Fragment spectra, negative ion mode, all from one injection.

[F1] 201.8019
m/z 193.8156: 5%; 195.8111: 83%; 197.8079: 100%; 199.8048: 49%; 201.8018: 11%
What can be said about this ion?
Likely inorganic or metal-containing ion. Confidence 0.80.

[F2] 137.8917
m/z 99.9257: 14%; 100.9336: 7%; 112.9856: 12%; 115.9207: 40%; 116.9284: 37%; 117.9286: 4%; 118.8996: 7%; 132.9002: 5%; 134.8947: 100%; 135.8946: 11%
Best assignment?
Likely inorganic or metal-containing ion. Confidence 0.80.

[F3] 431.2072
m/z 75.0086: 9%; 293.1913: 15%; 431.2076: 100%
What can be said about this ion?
The ion is C24H31O7-. May be an in-source fragment. Confidence 0.96.

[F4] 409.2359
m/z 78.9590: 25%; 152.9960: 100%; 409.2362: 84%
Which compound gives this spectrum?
Fragment formulas: 152.9960 C3H6O5P-, 78.9590 O3P-. Probably LPA 16:0, C19H39O7P, as [M-H]-. Confidence 0.84.

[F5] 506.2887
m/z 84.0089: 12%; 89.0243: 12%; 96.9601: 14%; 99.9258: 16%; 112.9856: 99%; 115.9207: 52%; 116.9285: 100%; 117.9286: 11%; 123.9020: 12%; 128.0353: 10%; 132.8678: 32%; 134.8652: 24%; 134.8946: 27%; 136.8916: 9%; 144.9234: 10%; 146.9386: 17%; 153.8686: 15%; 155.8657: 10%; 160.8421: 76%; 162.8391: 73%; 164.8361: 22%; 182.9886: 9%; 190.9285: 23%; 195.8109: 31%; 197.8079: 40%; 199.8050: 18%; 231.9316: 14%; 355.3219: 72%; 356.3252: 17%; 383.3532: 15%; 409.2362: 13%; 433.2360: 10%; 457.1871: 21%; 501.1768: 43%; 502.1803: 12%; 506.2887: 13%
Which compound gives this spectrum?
By mass alone: 128.0353 C5H6NO3-, 89.0243 C3H5O3-, 84.0089 C3H2NO2-.
